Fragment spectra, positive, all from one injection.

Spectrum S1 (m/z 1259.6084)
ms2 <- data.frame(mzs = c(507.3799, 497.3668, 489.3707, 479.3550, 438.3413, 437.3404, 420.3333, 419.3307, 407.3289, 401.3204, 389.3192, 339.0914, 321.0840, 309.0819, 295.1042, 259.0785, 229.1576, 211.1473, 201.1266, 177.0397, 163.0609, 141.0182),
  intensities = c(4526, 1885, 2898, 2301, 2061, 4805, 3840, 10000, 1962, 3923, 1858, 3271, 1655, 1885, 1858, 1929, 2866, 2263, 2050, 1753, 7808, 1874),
  ann = c("C34H51O3+", "C25H53O9+", "C34H49O2+", "C25H51O8+", NA, "C30H45O2+", NA, "C30H43O+", "C29H43O+", "C30H41+", "C29H41+", "C12H19O11+", NA, "C11H17O10+", NA, NA, "C16H21O+", "C16H19+", "C14H17O+", "C6H9O6+", NA, "C6H5O4+"))
-> Tentative composition C61H95O27+. Another ion of the same compound would help confirm this. RT = 6.0 min

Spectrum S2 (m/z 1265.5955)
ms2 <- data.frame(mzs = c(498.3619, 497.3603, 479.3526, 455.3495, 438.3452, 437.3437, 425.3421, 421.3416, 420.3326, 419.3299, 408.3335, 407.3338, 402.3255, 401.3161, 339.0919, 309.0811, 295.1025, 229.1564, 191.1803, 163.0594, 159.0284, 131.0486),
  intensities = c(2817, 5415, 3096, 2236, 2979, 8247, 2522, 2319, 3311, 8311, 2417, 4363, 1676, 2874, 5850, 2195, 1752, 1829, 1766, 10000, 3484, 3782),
  ann = c(NA, "C32H49O4+", "C32H47O3+", "C30H47O3+", NA, "C23H49O7+", "C29H45O2+", NA, NA, "C30H43O+", NA, "C22H47O6+", "C30H42+•", NA, "C12H19O11+", "C11H17O10+", "C11H19O9+", NA, NA, "C6H11O5+", "C6H7O5+", "C9H7O+"))
-> Tentatively CC(=O)OC1C(OC(=O)C=Cc2ccccc2)C(C)(C)CC2C3=CCC4C5(C)CCC(OC6OC(C(=O)O)C(O)C(OC7OCC(O)C(O)C7OC7OCC(O)C(O)C7O)C6OC6OC(CO)C(O)C(O)C6O)C(C)(C)C5CCC4(C)C3(C)CC(O)C21CO or a related isomer (C63H92O26, [M+H]+). Likely class: Prenol lipids. RT = 6.0 min

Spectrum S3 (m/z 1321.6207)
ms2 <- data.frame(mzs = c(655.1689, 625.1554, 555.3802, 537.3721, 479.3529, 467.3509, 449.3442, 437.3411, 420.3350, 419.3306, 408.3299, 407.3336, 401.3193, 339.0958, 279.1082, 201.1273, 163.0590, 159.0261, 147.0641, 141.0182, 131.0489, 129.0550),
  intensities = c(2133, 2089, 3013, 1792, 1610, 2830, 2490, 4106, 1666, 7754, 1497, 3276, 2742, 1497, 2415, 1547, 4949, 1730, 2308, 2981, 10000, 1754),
  ann = c(NA, NA, NA, NA, "C32H47O3+", "C31H47O3+", "C24H49O7+", "C30H45O2+", NA, "C30H43O+", NA, "C22H47O6+", "C30H41+", NA, "C11H19O8+", "C14H17O+", "C6H11O5+", NA, "C6H11O4+", "C6H5O4+", "C9H7O+", "C6H9O3+"))
-> Tentatively Assamsaponin J, CC(=O)OC1C(OC(=O)C=Cc2ccccc2)C2(CO)C(OC(C)=O)CC3(C)C(=CCC4C5(C)CCC(OC6OC(C(=O)O)C(O)C(OC7OCC(O)C(O)C7OC7OC(C)C(O)C(O)C7O)C6OC6OC(CO)C(O)C(O)C6O)C(C)(C)C5CCC43C)C2CC1(C)C or a related isomer (C66H96O27, [M+H]+). RT = 6.2 min.
Chance of each structure for C66H96O27 [M+H]+: Assamsaponin J, CC(=O)OC1C(OC(=O)C=Cc2ccccc2)C2(CO)C(OC(C)=O)CC3(C)C(=CCC4C5(C)CCC(OC6OC(C(=O)O)C(O)C(OC7OCC(O)C(O)C7OC7OC(C)C(O)C(O)C7O)C6OC6OC(CO)C(O)C(O)C6O)C(C)(C)C5CCC43C)C2CC1(C)C 35% | none of these 65%

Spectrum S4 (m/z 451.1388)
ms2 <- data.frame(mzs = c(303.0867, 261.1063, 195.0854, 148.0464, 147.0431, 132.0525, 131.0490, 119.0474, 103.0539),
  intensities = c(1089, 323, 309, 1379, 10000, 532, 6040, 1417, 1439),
  ann = c("C16H15O6+", NA, NA, NA, "C9H7O2+", NA, "C9H7O+", NA, "C8H7+"))
-> C25H23O8+; most likely C25H22O8 as [M+H]+. No structure assigned. RT = 5.1 min

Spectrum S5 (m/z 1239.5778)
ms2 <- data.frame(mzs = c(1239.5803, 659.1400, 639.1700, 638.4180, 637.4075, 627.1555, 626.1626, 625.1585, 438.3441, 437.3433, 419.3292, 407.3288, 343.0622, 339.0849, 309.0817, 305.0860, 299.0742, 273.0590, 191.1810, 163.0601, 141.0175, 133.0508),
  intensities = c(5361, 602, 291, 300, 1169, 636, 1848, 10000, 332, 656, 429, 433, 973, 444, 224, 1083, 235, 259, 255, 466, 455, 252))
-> Composition C59H92NaO26+; not identified further. Much of the strong signal is not assigned to this ion. RT = 5.8 min

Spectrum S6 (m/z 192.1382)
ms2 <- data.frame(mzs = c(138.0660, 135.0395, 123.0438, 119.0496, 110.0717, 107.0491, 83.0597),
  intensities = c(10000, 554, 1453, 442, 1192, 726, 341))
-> Tentative composition C12H18NO+. Much of the strong signal is not assigned to this ion. RT = 5.2 min

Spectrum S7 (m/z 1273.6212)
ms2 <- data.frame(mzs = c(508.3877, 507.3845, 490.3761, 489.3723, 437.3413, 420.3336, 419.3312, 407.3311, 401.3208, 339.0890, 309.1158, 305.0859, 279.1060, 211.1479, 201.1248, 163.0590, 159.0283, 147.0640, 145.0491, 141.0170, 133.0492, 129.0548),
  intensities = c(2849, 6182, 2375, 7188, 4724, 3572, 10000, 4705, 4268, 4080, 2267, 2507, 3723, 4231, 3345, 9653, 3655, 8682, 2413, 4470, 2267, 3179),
  ann = c(NA, "C34H51O3+", NA, "C34H49O2+", "C30H45O2+", NA, "C30H43O+", "C29H43O+", "C30H41+", NA, "C12H21O9+", "C12H17O9+", "C11H19O8+", "C16H19+", NA, "C6H11O5+", "C6H7O5+", "C6H11O4+", "C6H9O4+", "C6H5O4+", "C5H9O4+", "C6H9O3+"))
-> Tentatively Floratheasaponin H, CC=C(C)C(=O)OC1C(OC(C)=O)C2(CO)C(OC(C)=O)CC3(C)C(=CCC4C5(C)CCC(OC6OC(C(=O)O)C(O)C(OC7OCC(O)C(O)C7OC7OC(C)C(O)C(O)C7O)C6OC6OC(CO)C(O)C(O)C6O)C(C)(C)C5CCC43C)C2CC1(C)C or a related isomer (C62H96O27, [M+H]+). RT = 5.9 min

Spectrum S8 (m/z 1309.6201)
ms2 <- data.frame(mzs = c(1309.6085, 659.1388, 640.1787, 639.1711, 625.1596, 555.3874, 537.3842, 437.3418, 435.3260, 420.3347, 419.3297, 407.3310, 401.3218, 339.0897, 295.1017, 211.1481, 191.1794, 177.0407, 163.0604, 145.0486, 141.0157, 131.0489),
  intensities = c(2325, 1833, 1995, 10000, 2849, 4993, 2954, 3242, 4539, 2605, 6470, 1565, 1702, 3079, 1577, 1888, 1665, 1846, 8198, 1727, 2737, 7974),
  ann = c("C63H98NaO27+ precursor", NA, NA, NA, NA, NA, NA, "C30H45O2+", "C30H43O2+", NA, NA, "C29H43O+", NA, NA, "C11H19O9+", "C16H19+", "C14H23+", NA, "C6H11O5+", "C6H9O4+", "C4H6NaO4+", "C9H7O+"))
-> Tentative composition C63H98NaO27+. RT = 6.2 min.
Chance of each structure for C63H98O27 [M+Na]+: Floratheasaponin E, CC=C(C)C(=O)OC1C(OC(=O)C(C)=CC)C2(CO)C(CC1(C)C)C1=CCC3C4(C)CCC(OC5OC(C(=O)O)C(O)C(OC6OCC(O)C(O)C6OC6OC(C)C(O)C(O)C6O)C5OC5OC(CO)C(O)C(O)C5O)C(C)(C)C4CCC3(C)C1(C)C(O)C2O 10% | CC=C(C)C(=O)OC1C(O)C(C)OC(OC2C(OC(=O)C(C)=CC)C3(CO)C(CC2(C)C)C2=CCC4C5(C)CCC(OC6OC(C(=O)O)C(O)C(OC7OC(CO)C(O)C7O)C6OC6OC(CO)C(O)C(O)C6O)C(C)(C)C5CCC4(C)C2(C)C(O)C3O)C1O 6% | CC=C(C)C(=O)OC1C(C)OC(OC2C(O)C3(CO)C(CC2(C)C)C2=CCC4C5(C)CCC(OC6OC(C(=O)O)C(O)C(OC7OC(CO)C(O)C7O)C6OC6OC(CO)C(O)C(O)C6O)C(C)(C)C5CCC4(C)C2(C)C(O)C3O)C(O)C1OC(=O)C(C)=CC 5% | CC=C(C)C(=O)OC1C(C)OC(OC2C(OC(=O)C(C)=CC)C3(CO)C(CC2(C)C)C2=CCC4C5(C)CCC(OC6OC(C(=O)O)C(O)C(OC7OC(CO)C(O)C7O)C6OC6OC(CO)C(O)C(O)C6O)C(C)(C)C5CCC4(C)C2(C)C(O)C3O)C(O)C1O 5% | CC=C(C)C(=O)OC1C(O)C(C)OC(OC2C(OC(=O)C(C)=CC)C(C)(C)CC3C4=CCC5C6(C)CCC(OC7OC(C(=O)O)C(O)C(OC8OC(CO)C(O)C8O)C7OC7OC(CO)C(O)C(O)C7O)C(C)(C)C6CCC5(C)C4(C)C(O)C(O)C32CO)C1O 5% | none of these 69%

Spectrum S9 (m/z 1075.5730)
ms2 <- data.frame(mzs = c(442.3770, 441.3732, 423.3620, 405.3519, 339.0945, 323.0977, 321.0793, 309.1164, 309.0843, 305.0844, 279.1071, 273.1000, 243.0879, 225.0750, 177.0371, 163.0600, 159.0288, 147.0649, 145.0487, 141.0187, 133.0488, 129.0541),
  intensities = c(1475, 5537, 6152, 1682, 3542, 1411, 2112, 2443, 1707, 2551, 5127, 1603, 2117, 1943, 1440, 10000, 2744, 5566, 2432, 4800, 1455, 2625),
  ann = c(NA, "C30H49O2+", "C30H47O+", "C30H45+", NA, "C12H19O10+", "C12H17O10+", "C12H21O9+", NA, "C12H17O9+", "C11H19O8+", NA, NA, "C11H13O5+", NA, "C6H11O5+", "C6H7O5+", "C6H11O4+", "C6H9O4+", "C6H5O4+", "C5H9O4+", "C6H9O3+"))
-> Tentative composition C53H87O22+. Another ion of the same compound would help confirm this. RT = 5.4 min

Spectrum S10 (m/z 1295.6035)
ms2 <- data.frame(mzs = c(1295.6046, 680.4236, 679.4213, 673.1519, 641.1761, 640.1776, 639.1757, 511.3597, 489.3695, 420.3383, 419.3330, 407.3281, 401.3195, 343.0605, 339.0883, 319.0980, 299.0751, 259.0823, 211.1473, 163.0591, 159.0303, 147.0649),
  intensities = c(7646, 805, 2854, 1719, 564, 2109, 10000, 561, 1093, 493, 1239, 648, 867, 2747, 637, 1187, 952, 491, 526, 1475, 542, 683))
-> Tentative composition C62H96NaO27+. Much of the strong signal is not assigned to this ion. RT = 6.0 min

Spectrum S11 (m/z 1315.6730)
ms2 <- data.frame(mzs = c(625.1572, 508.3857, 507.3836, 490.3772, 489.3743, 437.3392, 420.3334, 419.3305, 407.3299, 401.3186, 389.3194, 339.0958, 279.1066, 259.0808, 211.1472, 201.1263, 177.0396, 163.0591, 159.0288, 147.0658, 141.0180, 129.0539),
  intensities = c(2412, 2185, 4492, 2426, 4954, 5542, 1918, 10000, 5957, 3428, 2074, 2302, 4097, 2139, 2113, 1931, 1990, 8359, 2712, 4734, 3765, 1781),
  ann = c(NA, NA, "C34H51O3+", NA, "C34H49O2+", "C30H45O2+", NA, "C30H43O+", "C29H43O+", "C30H41+", "C29H41+", NA, "C11H19O8+", "C11H15O7+", "C16H19+", "C14H17O+", "C6H9O6+", "C6H11O5+", "C6H7O5+", NA, "C6H5O4+", "C6H9O3+"))
-> Tentative composition C65H103O27+. RT = 6.6 min

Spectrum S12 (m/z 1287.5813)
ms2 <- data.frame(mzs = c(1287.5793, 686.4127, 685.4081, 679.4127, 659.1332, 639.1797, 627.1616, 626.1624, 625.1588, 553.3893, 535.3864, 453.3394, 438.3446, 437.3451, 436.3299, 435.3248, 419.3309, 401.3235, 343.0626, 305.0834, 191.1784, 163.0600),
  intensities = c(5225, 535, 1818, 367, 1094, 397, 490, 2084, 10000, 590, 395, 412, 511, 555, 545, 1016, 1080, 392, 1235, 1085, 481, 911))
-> Tentative composition C63H92NaO26+. Another ion of the same compound would help confirm this. Much of the strong signal is not assigned to this ion. RT = 6.1 min

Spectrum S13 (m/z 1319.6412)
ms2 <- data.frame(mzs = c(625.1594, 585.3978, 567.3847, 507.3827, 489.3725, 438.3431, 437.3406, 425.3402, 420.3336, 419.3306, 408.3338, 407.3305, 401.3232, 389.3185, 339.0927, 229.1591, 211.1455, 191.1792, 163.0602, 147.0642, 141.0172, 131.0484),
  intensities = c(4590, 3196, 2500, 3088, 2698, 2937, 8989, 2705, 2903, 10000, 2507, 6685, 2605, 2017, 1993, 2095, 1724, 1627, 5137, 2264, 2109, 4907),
  ann = c(NA, NA, NA, "C34H51O3+", "C34H49O2+", NA, "C30H45O2+", "C29H45O2+", NA, "C30H43O+", NA, "C29H43O+", "C23H45O5+", "C29H41+", "C12H19O11+", "C16H21O+", NA, "C14H23+", "C6H11O5+", "C6H11O4+", "C6H5O4+", "C9H7O+"))
-> Tentative composition C67H99O26+. RT = 6.6 min

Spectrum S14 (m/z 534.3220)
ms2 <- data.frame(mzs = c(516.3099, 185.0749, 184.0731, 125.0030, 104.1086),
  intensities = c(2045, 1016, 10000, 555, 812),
  ann = c("C26H47NO7P+ loss of H2O", NA, "C5H15NO4P+", NA, NA))
-> A weak lead: LPC 18:3;O, C26H48NO8P, [M+H]+. RT = 5.5 min

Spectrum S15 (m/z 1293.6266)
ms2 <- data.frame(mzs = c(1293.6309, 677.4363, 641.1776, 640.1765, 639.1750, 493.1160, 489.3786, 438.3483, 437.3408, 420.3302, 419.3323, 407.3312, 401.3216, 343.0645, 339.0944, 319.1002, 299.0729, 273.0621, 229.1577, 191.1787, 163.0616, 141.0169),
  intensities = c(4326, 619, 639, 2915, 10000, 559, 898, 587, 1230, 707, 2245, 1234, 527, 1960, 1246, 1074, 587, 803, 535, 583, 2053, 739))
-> Tentative composition C63H98NaO26+. Another ion of the same compound would help confirm this. RT = 6.5 min

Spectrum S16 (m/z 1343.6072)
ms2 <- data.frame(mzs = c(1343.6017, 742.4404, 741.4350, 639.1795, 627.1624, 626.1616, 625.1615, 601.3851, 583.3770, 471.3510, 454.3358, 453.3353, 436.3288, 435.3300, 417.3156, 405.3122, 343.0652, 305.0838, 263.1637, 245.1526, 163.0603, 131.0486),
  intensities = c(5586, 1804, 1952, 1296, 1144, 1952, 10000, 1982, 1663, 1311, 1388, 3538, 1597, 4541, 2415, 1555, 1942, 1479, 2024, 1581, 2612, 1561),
  ann = c("C66H96NaO27+ precursor", NA, NA, NA, NA, NA, NA, NA, NA, NA, NA, NA, "C28H45NaO2+•", "C23H47O7+", "C30H41O+", NA, "C14H15O10+", "C10H18NaO9+", "C16H23O3+", "C16H21O2+", "C6H11O5+", "C9H7O+"))
-> C66H96NaO27+; most likely C66H96O27 as [M+Na]+. No structure assigned. Another ion of the same compound would help confirm this. RT = 6.3 min

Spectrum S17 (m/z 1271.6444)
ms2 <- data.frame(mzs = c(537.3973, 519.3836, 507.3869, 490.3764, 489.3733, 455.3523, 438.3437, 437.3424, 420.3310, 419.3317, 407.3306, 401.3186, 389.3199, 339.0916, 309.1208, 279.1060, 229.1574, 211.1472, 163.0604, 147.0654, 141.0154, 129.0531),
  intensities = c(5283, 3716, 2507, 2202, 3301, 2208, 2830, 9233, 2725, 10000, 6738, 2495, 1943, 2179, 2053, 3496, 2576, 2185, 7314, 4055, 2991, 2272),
  ann = c(NA, "C35H51O3+", "C27H55O8+", "C34H50O2+•", "C34H49O2+", "C30H47O3+", NA, "C30H45O2+", NA, "C30H43O+", "C29H43O+", "C30H41+", "C29H41+", "C12H19O11+", NA, "C11H19O8+", "C16H21O+", "C16H19+", "C6H11O5+", "C6H11O4+", NA, NA))
-> Tentative composition C63H99O26+. RT = 6.5 min

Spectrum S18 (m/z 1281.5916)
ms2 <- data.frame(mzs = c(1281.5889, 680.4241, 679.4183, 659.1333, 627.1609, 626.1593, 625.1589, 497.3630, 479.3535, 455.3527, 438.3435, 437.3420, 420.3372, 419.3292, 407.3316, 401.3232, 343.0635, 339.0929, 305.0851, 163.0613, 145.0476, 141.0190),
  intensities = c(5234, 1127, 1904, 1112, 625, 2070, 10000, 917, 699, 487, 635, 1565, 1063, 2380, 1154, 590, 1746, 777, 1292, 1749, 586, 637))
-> Tentative composition C61H94NaO27+. Much of the strong signal is not assigned to this ion. RT = 6.0 min

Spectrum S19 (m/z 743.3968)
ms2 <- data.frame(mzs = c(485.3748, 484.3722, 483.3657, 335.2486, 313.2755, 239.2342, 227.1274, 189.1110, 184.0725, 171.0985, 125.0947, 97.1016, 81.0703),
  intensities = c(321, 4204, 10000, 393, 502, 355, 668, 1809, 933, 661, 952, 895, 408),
  ann = c(NA, NA, "C28H51O6+", NA, NA, NA, "C12H19O4+", "C9H17O4+", NA, NA, NA, "C7H13+", "C6H9+"))
-> A weak lead: PI 25:1;O2, C34H63O15P, [M+H]+. RT = 7.2 min

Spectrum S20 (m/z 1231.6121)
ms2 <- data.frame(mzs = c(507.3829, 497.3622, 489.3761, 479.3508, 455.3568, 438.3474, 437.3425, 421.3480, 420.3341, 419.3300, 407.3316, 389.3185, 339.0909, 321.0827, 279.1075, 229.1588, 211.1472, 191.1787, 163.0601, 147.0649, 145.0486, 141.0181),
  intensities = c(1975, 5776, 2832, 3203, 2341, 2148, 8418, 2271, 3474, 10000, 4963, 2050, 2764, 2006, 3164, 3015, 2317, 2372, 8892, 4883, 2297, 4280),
  ann = c("C34H51O3+", "C32H49O4+", "C27H53O7+", "C32H47O3+", NA, NA, "C30H45O2+", NA, NA, "C30H43O+", "C29H43O+", "C29H41+", "C12H19O11+", NA, "C11H19O8+", "C16H21O+", "C16H19+", "C14H23+", "C6H11O5+", "C6H11O4+", "C6H9O4+", "C6H5O4+"))
-> Tentatively Floratheasaponin G, CC=C(C)C(=O)OC1C(OC(C)=O)C2(CO)C(O)CC3(C)C(=CCC4C5(C)CCC(OC6OC(C(=O)O)C(O)C(OC7OCC(O)C(O)C7OC7OC(C)C(O)C(O)C7O)C6OC6OC(CO)C(O)C(O)C6O)C(C)(C)C5CCC43C)C2CC1(C)C or a related isomer (C60H94O26, [M+H]+). RT = 5.8 min.
Chance of each structure for C60H94O26 [M+H]+: Floratheasaponin G, CC=C(C)C(=O)OC1C(OC(C)=O)C2(CO)C(O)CC3(C)C(=CCC4C5(C)CCC(OC6OC(C(=O)O)C(O)C(OC7OCC(O)C(O)C7OC7OC(C)C(O)C(O)C7O)C6OC6OC(CO)C(O)C(O)C6O)C(C)(C)C5CCC43C)C2CC1(C)C 17% | none of these 83%

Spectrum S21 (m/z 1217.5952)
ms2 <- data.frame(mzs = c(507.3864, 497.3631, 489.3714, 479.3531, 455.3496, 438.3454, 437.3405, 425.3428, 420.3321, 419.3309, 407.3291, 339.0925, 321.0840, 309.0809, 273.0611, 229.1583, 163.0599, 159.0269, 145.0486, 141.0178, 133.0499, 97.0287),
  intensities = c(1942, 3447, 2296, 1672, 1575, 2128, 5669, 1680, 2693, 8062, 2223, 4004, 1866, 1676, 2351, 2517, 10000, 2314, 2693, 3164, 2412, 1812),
  ann = c("C27H55O8+", "C32H49O4+", "C34H49O2+", "C32H47O3+", "C30H47O3+", NA, "C30H45O2+", "C29H45O2+", NA, "C30H43O+", "C29H43O+", "C12H19O11+", NA, "C11H17O10+", "C11H13O8+", "C16H21O+", "C6H11O5+", NA, "C6H9O4+", "C6H5O4+", "C5H9O4+", "C5H5O2+"))
-> Tentatively Chakasaponins I, CC=C(C)C(=O)OC1C(OC(C)=O)C2(CO)C(O)CC3(C)C(=CCC4C5(C)CCC(OC6OC(C(=O)O)C(O)C(OC7OCC(O)C(O)C7OC7OCC(O)C(O)C7O)C6OC6OC(CO)C(O)C(O)C6O)C(C)(C)C5CCC43C)C2CC1(C)C or a related isomer (C59H92O26, [M+H]+). RT = 5.8 min.
Chance of each structure for C59H92O26 [M+H]+: Chakasaponins I, CC=C(C)C(=O)OC1C(OC(C)=O)C2(CO)C(O)CC3(C)C(=CCC4C5(C)CCC(OC6OC(C(=O)O)C(O)C(OC7OCC(O)C(O)C7OC7OCC(O)C(O)C7O)C6OC6OC(CO)C(O)C(O)C6O)C(C)(C)C5CCC43C)C2CC1(C)C 13% | CC=C(C)C(=O)OC1C(OC(C)=O)C(C)(C)CC2C3=CCC4C5(C)CCC(OC6OC(C(=O)O)C(O)C(OC7OCC(O)C(O)C7OC7OCC(O)C(O)C7O)C6OC6OC(CO)C(O)C(O)C6O)C(C)(C)C5CCC4(C)C3(C)CC(O)C21CO 7% | CC=C(C)C(=O)OC1C(O)C2(COC(C)=O)C(O)CC3(C)C(=CCC4C5(C)CCC(OC6OC(C(=O)O)C(O)C(OC7OCC(O)C(O)C7OC7OCC(O)C(O)C7O)C6OC6OC(CO)C(O)C(O)C6O)C(C)(C)C5CCC43C)C2CC1(C)C 5% | none of these 75%

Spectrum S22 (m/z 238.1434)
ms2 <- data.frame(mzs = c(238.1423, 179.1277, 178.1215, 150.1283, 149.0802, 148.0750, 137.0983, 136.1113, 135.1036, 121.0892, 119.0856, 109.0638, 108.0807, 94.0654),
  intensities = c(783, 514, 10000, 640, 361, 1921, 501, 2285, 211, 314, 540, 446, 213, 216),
  ann = c("C13H20NO3+ precursor", NA, "C11H16NO+ loss of C2H4O2", "C10H16N+ loss of C3H4O3", NA, "C9H10NO+ loss of C4H10O2", NA, "C9H14N+", NA, NA, "C9H11+", "C7H9O+", NA, NA))
-> C13H20NO3+; most likely C13H19NO3 as [M+H]+. No structure assigned. RT = 5.5 min

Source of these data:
Source given for the study: food metagenome
Mass spectrometer: maXis
Sample metadata: material: Black tea; extract: ethanol; method: C18 reversed-phase UHPLC, maXis Impact, positive mode
Title: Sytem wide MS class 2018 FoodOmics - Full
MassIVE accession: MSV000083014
